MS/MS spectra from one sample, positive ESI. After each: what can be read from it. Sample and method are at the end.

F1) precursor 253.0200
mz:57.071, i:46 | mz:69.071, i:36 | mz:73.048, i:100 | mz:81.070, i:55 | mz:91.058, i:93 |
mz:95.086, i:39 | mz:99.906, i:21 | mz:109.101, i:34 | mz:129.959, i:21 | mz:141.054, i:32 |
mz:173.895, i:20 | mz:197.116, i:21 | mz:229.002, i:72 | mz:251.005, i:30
Likely siloxane background ion. A better scan would help confirm this. Estimated probability 0.93. It comes off at 14.4 min.

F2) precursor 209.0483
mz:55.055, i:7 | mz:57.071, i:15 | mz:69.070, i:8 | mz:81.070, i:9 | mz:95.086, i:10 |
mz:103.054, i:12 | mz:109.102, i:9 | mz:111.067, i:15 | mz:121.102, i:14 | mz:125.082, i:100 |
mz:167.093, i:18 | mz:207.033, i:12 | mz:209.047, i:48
Likely inorganic or metal-containing ion. A better scan would help confirm this. Estimated probability 0.78. It comes off at 14.4 min.

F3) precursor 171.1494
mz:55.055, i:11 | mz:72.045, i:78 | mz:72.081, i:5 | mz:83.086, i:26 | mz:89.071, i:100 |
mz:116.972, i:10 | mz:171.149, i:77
Ion C9H19N2O+, likely [M+H]+ of C9H18N2O; structure open. Estimated probability 0.90. It comes off at 14.5 min.
Peak formulas, by exact mass: 55.055 C4H7+ (C5H12N2O lost) | 72.045 C3H6NO+ (C6H13N lost) | 72.081 C4H10N+ (C5H9NO lost) | 83.086 C6H11+ (C3H8N2O lost) | 89.071 C3H9N2O+ (C6H10 lost) | 171.149 C9H19N2O+ (precursor)
Candidates for C9H18N2O [M+H]+, with the chance of each: 3-Cyclohexyl-1,1-dimethylurea, CN(C)C(=O)NC1CCCCC1 0.14 | something else 0.86

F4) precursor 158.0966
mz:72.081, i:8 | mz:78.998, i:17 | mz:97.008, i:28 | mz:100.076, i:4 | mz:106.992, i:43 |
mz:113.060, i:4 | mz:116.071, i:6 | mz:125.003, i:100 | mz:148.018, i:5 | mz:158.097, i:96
No formula scored well. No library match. It comes off at 14.5 min.

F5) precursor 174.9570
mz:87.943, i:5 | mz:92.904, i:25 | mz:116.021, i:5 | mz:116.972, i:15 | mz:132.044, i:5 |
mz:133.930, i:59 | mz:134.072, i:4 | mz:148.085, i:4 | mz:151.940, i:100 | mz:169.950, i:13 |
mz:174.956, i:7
Likely inorganic or metal-containing ion. Estimated probability 0.80. It comes off at 14.6 min.

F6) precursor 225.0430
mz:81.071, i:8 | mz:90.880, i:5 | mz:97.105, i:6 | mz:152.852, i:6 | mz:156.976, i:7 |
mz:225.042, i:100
Likely inorganic or metal-containing ion. A better scan would help confirm this. Estimated probability 0.78. It comes off at 14.6 min.

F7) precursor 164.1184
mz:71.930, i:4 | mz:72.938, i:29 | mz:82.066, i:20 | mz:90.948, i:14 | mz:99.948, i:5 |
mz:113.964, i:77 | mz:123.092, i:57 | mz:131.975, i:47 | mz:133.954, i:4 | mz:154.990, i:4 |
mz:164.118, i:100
Composition C9H14N3+; not identified further. A better scan would help confirm this. It comes off at 14.7 min.

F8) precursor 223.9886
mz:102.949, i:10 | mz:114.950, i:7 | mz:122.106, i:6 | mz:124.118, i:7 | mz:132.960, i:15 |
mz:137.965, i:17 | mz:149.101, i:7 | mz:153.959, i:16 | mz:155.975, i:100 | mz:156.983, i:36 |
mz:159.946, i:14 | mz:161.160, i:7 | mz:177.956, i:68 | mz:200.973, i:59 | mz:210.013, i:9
Likely inorganic or metal-containing ion. Estimated probability 0.80. It comes off at 14.7 min.

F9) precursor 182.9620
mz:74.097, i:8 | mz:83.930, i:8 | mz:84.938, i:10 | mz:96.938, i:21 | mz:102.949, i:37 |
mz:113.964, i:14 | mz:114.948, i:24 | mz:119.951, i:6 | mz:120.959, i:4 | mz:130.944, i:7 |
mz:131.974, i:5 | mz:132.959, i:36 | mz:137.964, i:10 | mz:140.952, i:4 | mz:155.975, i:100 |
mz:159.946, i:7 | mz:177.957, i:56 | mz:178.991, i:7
Likely inorganic or metal-containing ion. Estimated probability 0.80. It comes off at 14.7 min.

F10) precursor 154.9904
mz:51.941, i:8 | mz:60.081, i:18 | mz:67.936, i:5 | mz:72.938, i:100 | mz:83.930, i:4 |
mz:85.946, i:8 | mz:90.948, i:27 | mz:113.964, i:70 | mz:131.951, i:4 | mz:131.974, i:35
Likely inorganic or metal-containing ion. Estimated probability 0.80. It comes off at 14.7 min.

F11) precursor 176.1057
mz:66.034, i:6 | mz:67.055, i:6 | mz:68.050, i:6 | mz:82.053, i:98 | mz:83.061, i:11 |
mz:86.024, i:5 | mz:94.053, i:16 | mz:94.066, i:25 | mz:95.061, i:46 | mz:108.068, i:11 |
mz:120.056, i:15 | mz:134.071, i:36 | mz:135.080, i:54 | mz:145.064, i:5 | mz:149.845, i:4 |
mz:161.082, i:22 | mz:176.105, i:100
By mass alone: 161.082 C8H9N4+, 134.071 C7H8N3+, 120.056 C6H6N3+, 94.066 C6H8N+, 67.055 C5H7+, 66.034 C4H4N+. No formula scored well. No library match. It comes off at 14.7 min.

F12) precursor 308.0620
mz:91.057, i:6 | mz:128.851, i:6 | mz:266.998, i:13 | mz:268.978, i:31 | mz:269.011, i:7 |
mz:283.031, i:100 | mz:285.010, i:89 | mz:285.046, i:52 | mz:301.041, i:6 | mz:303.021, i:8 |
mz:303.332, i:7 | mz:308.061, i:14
Likely metal adduct ion. Estimated probability 0.62. It comes off at 14.7 min.

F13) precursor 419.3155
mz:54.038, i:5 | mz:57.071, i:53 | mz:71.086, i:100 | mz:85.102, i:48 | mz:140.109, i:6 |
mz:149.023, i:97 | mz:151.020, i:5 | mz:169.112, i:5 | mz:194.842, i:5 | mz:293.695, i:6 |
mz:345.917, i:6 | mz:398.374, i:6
Ion C26H43O4+, likely [M+H]+ of C26H42O4; structure open. Estimated probability 0.97. It comes off at 14.8 min.
Peak formulas, by exact mass: 57.071 C4H9+ | 71.086 C5H11+ | 85.102 C6H13+ | 149.023 C8H5O3+
Candidates for C26H42O4 [M+H]+, with the chance of each: Diisononyl phthalate, CC(C)CCCCCCOC(=O)c1ccccc1C(=O)OCCCCCCC(C)C 0.30 | Bis(3,5,5-trimethylhexyl) phthalate, CC(CCOC(=O)c1ccccc1C(=O)OCCC(C)CC(C)(C)C)CC(C)(C)C 0.05 | bis(2,4-dimethylheptyl) benzene-1,2-dicarboxylate, CCCC(C)CC(C)COC(=O)c1ccccc1C(=O)OCC(C)CC(C)CCC 0.03 | something else 0.62

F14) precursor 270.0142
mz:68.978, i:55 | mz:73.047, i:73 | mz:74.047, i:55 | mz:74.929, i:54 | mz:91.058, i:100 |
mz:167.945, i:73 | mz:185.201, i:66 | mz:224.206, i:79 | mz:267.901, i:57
Likely siloxane background ion. A better scan would help confirm this. Estimated probability 0.93. It comes off at 14.9 min.

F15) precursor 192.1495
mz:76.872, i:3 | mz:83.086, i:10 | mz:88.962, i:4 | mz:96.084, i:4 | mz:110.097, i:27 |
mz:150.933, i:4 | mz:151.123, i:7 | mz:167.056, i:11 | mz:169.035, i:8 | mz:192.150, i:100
Best ion formula, uncertain: C11H18N3+. Estimated probability 0.57. It comes off at 14.9 min.
Peak formulas, by exact mass: 83.086 C6H11+ (C5H7N3 lost) | 110.097 C7H12N+ (C4H6N2 lost) | 151.123 C9H15N2+ (C2H3N lost) | 192.150 C11H18N3+ (precursor)
Candidates for C11H17N3 [M+H]+, with the chance of each: 2-cyclohexyl-4,6-dimethyl-1,3,5-triazine, Cc1nc(C)nc(C2CCCCC2)n1 0.14 | something else 0.86

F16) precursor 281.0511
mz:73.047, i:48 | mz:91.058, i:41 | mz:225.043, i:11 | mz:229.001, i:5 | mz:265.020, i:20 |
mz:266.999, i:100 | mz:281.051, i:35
Likely siloxane background ion. Estimated probability 0.95. It comes off at 14.9 min.

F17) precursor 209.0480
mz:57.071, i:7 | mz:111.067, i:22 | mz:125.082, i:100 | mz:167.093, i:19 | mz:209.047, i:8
By mass alone: 111.067 C4H7N4+, 57.071 C4H9+. No formula scored well. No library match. It comes off at 14.9 min.

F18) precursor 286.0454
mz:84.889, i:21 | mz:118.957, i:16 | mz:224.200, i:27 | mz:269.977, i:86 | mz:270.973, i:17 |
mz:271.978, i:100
Likely inorganic or metal-containing ion. A better scan would help confirm this. Estimated probability 0.78. It comes off at 14.9 min.

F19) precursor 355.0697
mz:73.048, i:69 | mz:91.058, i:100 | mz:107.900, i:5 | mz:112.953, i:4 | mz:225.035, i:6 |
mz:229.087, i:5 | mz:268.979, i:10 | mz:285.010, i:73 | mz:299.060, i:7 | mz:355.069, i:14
Likely siloxane background ion. Estimated probability 0.95. It comes off at 15.0 min.

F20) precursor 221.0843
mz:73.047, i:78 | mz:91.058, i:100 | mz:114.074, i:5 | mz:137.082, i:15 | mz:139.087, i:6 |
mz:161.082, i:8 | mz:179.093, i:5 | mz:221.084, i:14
Likely metal adduct ion. Estimated probability 0.97. It comes off at 15.0 min.

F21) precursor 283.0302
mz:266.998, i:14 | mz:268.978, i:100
Likely inorganic or metal-containing ion. Estimated probability 0.80. It comes off at 15.0 min.

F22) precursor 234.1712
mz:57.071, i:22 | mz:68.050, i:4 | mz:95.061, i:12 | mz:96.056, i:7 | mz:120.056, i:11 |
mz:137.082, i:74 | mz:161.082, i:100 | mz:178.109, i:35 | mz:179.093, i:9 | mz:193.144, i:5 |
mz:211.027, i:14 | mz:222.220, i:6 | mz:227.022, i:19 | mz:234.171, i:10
Ion C12H20N5+, likely [M+H]+ of C12H19N5; structure open. Estimated probability 0.75. It comes off at 15.0 min.
Peak formulas, by exact mass: 57.071 C4H9+ (C8H11N5 lost) | 68.050 C4H6N+ (C8H14N4 lost) | 95.061 C5H7N2+ (C7H13N3 lost) | 96.056 C4H6N3+ (C8H14N2 lost) | 120.056 C6H6N3+ (C6H14N2 lost) | 137.082 C6H9N4+ (C6H11N lost) | 161.082 C8H9N4+ (C4H11N lost) | 178.109 C8H12N5+ (C4H8 lost) | 234.171 C12H20N5+ (precursor)

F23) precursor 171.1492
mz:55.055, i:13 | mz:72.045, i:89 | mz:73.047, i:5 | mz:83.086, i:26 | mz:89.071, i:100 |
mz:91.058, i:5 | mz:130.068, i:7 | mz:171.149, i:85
Ion C9H19N2O+, likely [M+H]+ of C9H18N2O; structure open. Estimated probability 0.89. It comes off at 15.0 min.
Peak formulas, by exact mass: 55.055 C4H7+ (C5H12N2O lost) | 72.045 C3H6NO+ (C6H13N lost) | 83.086 C6H11+ (C3H8N2O lost) | 89.071 C3H9N2O+ (C6H10 lost) | 171.149 C9H19N2O+ (precursor)
Candidates for C9H18N2O [M+H]+, with the chance of each: 3-Cyclohexyl-1,1-dimethylurea, CN(C)C(=O)NC1CCCCC1 0.14 | something else 0.86

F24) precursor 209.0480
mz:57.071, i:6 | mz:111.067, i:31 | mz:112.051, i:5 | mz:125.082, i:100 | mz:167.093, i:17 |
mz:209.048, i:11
By mass alone: 111.067 C4H7N4+. No formula scored well. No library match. It comes off at 15.3 min.

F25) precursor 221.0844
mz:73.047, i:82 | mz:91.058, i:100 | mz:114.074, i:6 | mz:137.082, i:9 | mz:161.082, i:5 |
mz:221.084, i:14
Likely metal adduct ion. Estimated probability 0.97. It comes off at 15.3 min.

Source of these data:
Mass spectrometer: Q Exactive HF
Preparation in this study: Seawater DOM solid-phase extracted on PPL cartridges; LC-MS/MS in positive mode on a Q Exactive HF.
Sample metadata: method: LC-MS/MS positive mode, Q Exactive HF; run type: pooled QC
Dataset: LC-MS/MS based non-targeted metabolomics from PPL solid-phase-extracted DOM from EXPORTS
